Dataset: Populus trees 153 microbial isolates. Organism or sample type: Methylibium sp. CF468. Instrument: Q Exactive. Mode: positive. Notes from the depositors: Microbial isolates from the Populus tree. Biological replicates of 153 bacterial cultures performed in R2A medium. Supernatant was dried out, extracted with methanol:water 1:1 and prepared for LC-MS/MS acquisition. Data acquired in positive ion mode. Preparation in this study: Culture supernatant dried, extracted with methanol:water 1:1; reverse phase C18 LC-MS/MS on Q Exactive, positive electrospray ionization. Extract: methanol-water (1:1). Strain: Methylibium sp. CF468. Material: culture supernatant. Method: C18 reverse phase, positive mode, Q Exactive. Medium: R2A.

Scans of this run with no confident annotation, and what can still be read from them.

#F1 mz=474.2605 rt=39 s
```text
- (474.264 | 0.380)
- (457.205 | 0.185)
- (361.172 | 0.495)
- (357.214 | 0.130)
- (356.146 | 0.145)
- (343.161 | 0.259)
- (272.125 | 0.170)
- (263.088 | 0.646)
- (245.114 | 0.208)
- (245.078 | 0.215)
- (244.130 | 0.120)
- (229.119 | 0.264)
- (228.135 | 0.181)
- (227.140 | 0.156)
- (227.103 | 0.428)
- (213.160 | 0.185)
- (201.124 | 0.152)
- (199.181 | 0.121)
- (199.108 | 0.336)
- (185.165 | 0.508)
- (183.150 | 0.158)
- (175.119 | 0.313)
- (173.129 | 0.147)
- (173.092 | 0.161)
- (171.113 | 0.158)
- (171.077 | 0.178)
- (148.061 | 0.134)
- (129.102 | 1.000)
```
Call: Small ions: 173.129 C8H17N2O2+, 173.092 C7H13N2O3+, 171.113 C8H15N2O2+, 171.077 C7H11N2O3+, 148.061 C5H10NO4+.

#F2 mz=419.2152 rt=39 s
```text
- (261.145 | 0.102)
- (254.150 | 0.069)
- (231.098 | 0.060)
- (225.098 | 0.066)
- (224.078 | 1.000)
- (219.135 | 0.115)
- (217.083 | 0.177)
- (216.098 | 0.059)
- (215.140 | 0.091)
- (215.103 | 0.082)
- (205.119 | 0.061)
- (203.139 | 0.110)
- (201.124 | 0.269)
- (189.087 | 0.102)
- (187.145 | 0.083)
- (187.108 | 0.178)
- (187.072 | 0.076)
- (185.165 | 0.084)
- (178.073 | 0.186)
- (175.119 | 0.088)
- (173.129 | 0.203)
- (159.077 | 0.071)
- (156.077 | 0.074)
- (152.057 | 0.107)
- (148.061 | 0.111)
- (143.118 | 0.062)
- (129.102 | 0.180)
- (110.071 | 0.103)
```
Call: Small ions: 173.129 C8H17N2O2+, 159.077 C6H11N2O3+, 156.077 C6H10N3O2+, 148.061 C5H10NO4+, 143.118 C7H15N2O+, 110.071 C5H8N3+. Ranked ion formulas (unconfirmed): C18H27N8O4+, score 0.09.

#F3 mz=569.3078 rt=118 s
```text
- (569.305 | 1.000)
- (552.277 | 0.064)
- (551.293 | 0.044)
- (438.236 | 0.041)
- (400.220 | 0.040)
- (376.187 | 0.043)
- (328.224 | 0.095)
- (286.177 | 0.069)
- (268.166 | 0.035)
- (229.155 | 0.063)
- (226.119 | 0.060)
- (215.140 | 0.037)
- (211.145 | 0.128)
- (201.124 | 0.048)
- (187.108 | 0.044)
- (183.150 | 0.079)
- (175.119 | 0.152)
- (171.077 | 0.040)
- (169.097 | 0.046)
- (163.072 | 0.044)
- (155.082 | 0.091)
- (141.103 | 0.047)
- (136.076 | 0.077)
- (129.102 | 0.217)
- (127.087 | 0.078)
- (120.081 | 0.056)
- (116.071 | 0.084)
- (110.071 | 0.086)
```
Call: Small ions: 171.077 C7H11N2O3+, 169.097 C8H13N2O2+, 155.082 C7H11N2O2+, 141.103 C7H13N2O+, 136.076 C8H10NO+, 127.087 C6H11N2O+, 116.071 C5H10NO2+, 110.071 C5H8N3+. Often a marker: 136.076 (tyrosine immonium), 110.071 (histidine immonium); isomers are possible.

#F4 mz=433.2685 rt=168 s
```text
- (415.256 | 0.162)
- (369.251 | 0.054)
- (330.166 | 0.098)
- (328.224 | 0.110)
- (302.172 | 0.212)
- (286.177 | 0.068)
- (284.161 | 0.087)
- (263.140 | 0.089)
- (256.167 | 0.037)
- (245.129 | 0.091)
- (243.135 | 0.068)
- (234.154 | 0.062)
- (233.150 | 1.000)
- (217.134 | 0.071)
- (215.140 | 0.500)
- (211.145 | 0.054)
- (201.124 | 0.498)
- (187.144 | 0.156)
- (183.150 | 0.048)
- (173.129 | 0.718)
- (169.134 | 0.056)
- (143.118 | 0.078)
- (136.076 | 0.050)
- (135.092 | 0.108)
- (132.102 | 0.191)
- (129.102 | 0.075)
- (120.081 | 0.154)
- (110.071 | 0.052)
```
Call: Ranked ion formulas (unconfirmed): C24H37N2O5+, score 0.53. Top candidate: [M+H]+ of C24H36N2O5. Assuming C24H37N2O5+: peaks explained: 263.140 C14H19N2O3+, 245.129 C14H17N2O2+, 243.135 C11H19N2O4+, 233.150 C10H21N2O4+, 217.134 C13H17N2O+, 215.140 C10H19N2O3+, 211.145 C11H19N2O2+, 201.124 C9H17N2O3+, 187.144 C9H19N2O2+, 183.150 C10H19N2O+, 173.129 C8H17N2O2+, 169.134 C9H17N2O+, 143.118 C7H15N2O+, 136.076 C8H10NO+, 135.092 C8H11N2+, 132.102 C6H14NO2+.

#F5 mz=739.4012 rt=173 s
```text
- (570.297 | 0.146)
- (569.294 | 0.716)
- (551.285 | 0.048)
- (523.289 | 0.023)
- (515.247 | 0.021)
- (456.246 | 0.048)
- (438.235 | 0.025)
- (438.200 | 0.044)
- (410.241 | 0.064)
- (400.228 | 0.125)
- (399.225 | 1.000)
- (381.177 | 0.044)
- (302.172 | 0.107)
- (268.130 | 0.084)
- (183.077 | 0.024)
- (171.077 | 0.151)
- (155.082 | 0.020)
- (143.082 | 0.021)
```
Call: Small ions: 171.077 C7H11N2O3+. Ranked ion formulas (unconfirmed): C37H59N2O13+, score 0.12.

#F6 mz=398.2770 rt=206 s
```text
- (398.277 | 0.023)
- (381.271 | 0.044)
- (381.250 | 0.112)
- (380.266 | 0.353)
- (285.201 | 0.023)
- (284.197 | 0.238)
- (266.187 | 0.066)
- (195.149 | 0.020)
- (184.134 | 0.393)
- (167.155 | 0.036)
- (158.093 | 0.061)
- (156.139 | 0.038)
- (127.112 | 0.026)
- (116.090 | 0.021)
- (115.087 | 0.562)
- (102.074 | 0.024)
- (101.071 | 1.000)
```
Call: Tentative composition C19H36N5O4+. Confidence 0.83.
Assigned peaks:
  m/z 101.071 C4H9N2O+
  m/z 115.087 C5H11N2O+
  m/z 158.093 C6H12N3O2+
  m/z 184.134 C10H18NO2+
  m/z 266.187 C14H24N3O2+
  m/z 284.197 C14H26N3O3+
  m/z 380.266 C19H34N5O3+ (H2O lost)
  m/z 381.250 C19H33N4O4+ (NH3 lost)
  m/z 398.277 C19H36N5O4+ precursor

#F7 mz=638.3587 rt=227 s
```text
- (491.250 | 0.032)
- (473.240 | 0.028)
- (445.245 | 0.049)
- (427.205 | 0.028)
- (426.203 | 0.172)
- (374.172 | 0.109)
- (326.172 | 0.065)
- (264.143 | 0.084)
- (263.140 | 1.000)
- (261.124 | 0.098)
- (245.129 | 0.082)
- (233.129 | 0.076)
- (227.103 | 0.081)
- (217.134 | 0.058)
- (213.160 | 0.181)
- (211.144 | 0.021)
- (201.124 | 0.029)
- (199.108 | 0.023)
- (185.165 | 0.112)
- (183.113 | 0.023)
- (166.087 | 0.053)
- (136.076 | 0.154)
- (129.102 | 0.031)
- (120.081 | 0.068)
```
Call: C34H48N5O7+; most likely C34H47N5O7 as [M+H]+. No structure assigned. Class: Polypeptides. Confidence 0.90.
Assigned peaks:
  m/z 136.076 C8H10NO+
  m/z 166.087 C9H12NO2+
  m/z 185.165 C10H21N2O+
  m/z 213.160 C11H21N2O2+
  m/z 217.134 C13H17N2O+
  m/z 227.103 C10H15N2O4+
  m/z 233.129 C13H17N2O2+
  m/z 245.129 C14H17N2O2+
  m/z 261.124 C14H17N2O3+
  m/z 263.140 C14H19N2O3+
  m/z 326.172 C15H24N3O5+
  m/z 374.172 C19H24N3O5+
  m/z 426.203 C23H28N3O5+
  m/z 445.245 C23H33N4O5+

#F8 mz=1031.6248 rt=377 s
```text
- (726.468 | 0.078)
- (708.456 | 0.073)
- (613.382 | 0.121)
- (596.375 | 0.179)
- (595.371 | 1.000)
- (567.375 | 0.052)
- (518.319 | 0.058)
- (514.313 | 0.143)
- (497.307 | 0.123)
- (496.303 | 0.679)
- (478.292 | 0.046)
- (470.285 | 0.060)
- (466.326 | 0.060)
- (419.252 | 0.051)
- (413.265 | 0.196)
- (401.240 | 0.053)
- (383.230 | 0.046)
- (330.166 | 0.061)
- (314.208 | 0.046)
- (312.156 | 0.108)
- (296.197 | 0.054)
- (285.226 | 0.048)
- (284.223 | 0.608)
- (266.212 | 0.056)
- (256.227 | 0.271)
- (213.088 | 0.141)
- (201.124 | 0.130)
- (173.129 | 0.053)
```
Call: C46H88N8NaO16+; most likely C23H44N4O8 as [2M+Na]+. No structure assigned. This ion alone may not settle the call. Confidence 0.71.
Assigned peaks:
  m/z 173.129 C8H17N2O2+
  m/z 201.124 C9H17N2O3+
  m/z 256.227 C15H30NO2+
  m/z 266.212 C16H28NO2+
  m/z 284.223 C16H30NO3+
  m/z 296.197 C15H26N3O3+

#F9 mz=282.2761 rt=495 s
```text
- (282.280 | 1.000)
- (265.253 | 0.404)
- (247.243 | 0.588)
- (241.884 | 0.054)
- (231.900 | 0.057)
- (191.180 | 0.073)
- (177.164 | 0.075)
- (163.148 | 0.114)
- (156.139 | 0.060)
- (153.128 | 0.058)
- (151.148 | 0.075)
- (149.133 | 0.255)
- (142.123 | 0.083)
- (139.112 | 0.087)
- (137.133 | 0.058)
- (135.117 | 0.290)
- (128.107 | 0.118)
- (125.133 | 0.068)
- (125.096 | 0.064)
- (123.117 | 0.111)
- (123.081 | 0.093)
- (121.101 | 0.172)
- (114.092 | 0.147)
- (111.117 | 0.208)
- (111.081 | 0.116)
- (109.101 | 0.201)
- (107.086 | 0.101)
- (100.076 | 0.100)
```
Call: Not annotated.
